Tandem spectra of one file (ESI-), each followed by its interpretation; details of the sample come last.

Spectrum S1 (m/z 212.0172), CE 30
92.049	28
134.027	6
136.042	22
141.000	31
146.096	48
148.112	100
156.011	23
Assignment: No annotation. The spectrum may be mixed. Elutes at 3.8 min.

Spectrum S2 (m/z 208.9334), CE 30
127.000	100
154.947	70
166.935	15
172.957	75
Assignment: Best ion formula, uncertain: C7H4Cl3O-. A better scan would help confirm this. Elutes at 3.8 min.

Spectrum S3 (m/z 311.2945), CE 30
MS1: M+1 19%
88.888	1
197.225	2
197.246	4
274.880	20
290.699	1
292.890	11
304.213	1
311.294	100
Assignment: Best ion formula, uncertain: C20H39O2-. A better scan would help confirm this. Elutes at 3.8 min.

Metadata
Species: Homo sapiens
MS platform: Thermo Q Exactive Plus Orbitrap
Sample metadata: time: time point 5; method: CSH, negative mode; material: jejunum lumen supernatant; factor: Time point 5
Data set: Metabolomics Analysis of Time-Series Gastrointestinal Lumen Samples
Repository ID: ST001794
